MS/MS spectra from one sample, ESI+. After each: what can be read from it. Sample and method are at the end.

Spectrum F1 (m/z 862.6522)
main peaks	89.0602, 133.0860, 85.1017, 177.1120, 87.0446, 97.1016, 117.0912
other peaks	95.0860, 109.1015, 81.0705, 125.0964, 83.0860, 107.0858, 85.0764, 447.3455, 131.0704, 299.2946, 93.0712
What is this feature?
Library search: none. No confident formula. Low-mass fragments fit 131.0704 C6H11O3+, 117.0912 C6H13O2+, 109.1015 C8H13+, 107.0858 C8H11+, 97.1016 C7H13+, 95.0860 C7H11+, 89.0602 C4H9O2+, 87.0446 C4H7O2+, 85.1017 C6H13+, 85.0764 C4H9N2+, 83.0860 C6H11+, 81.0705 C6H9+. Possible markers: 89.0602 (polyethylene glycol unit). Eluted at 5.8 min.

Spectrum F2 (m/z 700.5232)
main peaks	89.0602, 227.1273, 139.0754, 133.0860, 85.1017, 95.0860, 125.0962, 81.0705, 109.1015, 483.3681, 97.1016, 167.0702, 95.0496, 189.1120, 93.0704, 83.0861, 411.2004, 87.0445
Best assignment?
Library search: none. No confident formula. Low-mass fragments fit 109.1015 C8H13+, 97.1016 C7H13+, 95.0860 C7H11+, 95.0496 C6H7O+, 93.0704 C7H9+, 89.0602 C4H9O2+, 87.0445 C4H7O2+, 85.1017 C6H13+, 83.0861 C6H11+, 81.0705 C6H9+. Possible markers: 89.0602 (polyethylene glycol unit). Eluted at 5.8 min.

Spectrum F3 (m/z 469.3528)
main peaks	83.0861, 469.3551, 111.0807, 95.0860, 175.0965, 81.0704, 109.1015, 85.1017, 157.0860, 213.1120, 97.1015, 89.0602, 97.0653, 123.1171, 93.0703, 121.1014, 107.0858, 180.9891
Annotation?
Ion formula probably C27H49O6+. Confidence 0.88. Eluted at 5.8 min.
Peak assignments: 81.0704 = C6H9+; 83.0861 = C6H11+; 85.1017 = C6H13+; 93.0703 = C7H9+; 95.0860 = C7H11+; 97.0653 = C6H9O+; 97.1015 = C7H13+; 107.0858 = C8H11+; 109.1015 = C8H13+; 111.0807 = C7H11O+; 123.1171 = C9H15+; 157.0860 = C8H13O3+; 175.0965 = C8H15O4+; 213.1120 = C11H17O4+; 469.3551 = precursor

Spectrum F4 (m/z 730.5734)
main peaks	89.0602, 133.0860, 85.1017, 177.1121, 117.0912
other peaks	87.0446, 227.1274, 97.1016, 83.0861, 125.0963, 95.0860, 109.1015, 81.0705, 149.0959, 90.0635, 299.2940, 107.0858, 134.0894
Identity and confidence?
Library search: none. No confident formula. Low-mass fragments fit 117.0912 C6H13O2+, 109.1015 C8H13+, 97.1016 C7H13+, 95.0860 C7H11+, 89.0602 C4H9O2+, 87.0446 C4H7O2+, 85.1017 C6H13+, 83.0861 C6H11+. Possible markers: 89.0602 (polyethylene glycol unit). Eluted at 5.8 min.

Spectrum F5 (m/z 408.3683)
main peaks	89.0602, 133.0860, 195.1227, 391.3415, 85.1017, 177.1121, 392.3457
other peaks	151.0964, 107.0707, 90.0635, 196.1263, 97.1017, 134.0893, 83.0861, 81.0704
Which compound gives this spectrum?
[M+NH4]+ of C22H46O5; a weak lead is 2-[2-[2-(2-tetradecoxyethoxy)ethoxy]ethoxy]ethanol, CCCCCCCCCCCCCCOCCOCCOCCOCCO or something close to it. Likely class: Organooxygen compounds. Confidence 0.69. Eluted at 5.8 min.
Peak assignments: 85.1017 = C6H13+; 107.0707 = C4H11O3+; 151.0964 = C6H15O4+; 195.1227 = C8H19O5+; 391.3415 = C22H47O5+ (NH3 lost)
Ranked candidates for C22H46O5 [M+NH4]+: 2-[2-[2-(2-tetradecoxyethoxy)ethoxy]ethoxy]ethanol, CCCCCCCCCCCCCCOCCOCCOCCOCCO, p=0.69; not listed, p=0.31

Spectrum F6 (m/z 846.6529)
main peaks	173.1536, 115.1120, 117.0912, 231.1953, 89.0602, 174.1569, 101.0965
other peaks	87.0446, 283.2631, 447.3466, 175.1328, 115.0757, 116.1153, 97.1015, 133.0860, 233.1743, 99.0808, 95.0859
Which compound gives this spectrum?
Ion C43H92NO14+, likely [M+NH4]+ of C43H88O14; structure open. Likely class: Organooxygen compounds. Confidence 0.81. Eluted at 5.8 min.
Peak assignments: 87.0446 = C4H7O2+; 89.0602 = C4H9O2+; 97.1015 = C7H13+; 101.0965 = C6H13O+; 115.0757 = C6H11O2+; 115.1120 = C7H15O+; 117.0912 = C6H13O2+; 173.1536 = C10H21O2+; 175.1328 = C9H19O3+; 231.1953 = C13H27O3+; 283.2631 = C18H35O2+; 447.3466 = C28H47O4+
Ranked candidates for C43H88O14 [M+NH4]+: CCCCOCC(C)OCC(C)OCC(C)OCC(C)OCC(C)OCC(C)OCC(C)OCC(C)OCC(C)OCC(C)OCC(C)OCC(C)OCC(C)O (in silico), p=0.17; CCCCOC(C)COC(C)COC(C)COC(C)COC(C)COC(C)COC(C)COC(C)COC(C)COC(C)COC(C)COC(C)COC(C)CO, p=0.09; not listed, p=0.74

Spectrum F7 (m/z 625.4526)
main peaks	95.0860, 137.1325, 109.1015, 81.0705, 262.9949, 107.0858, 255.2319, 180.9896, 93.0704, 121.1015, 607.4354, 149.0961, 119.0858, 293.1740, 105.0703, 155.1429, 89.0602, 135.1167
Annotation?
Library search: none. No confident formula. Low-mass fragments fit 155.1429 C10H19O+, 137.1325 C10H17+, 135.1167 C10H15+, 119.0858 C9H11+, 109.1015 C8H13+, 107.0858 C8H11+, 105.0703 C8H9+, 95.0860 C7H11+, 93.0704 C7H9+, 89.0602 C4H9O2+, 81.0705 C6H9+. Possible markers: 89.0602 (polyethylene glycol unit). Eluted at 5.7 min.

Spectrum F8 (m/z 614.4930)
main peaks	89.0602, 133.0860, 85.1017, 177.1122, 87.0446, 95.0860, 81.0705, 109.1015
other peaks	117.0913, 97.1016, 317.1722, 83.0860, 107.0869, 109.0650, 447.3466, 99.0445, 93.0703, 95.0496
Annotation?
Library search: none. No confident formula. Low-mass fragments fit 117.0913 C6H13O2+, 109.1015 C8H13+, 109.0650 C7H9O+, 99.0445 C5H7O2+, 97.1016 C7H13+, 95.0860 C7H11+, 95.0496 C6H7O+, 93.0703 C7H9+, 89.0602 C4H9O2+, 87.0446 C4H7O2+, 85.1017 C6H13+, 83.0860 C6H11+, 81.0705 C6H9+. Possible markers: 89.0602 (polyethylene glycol unit). Eluted at 5.8 min.

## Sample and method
Source given for the study: environmental samples
MS platform: Q-Exactive
Preparation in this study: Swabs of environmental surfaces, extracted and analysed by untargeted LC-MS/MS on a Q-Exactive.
Material: environmental swab
Setting: human habitat
Study: MS Human Habitat Group 2
Tags: Human habitat, metabolomics, meta-metabolomics
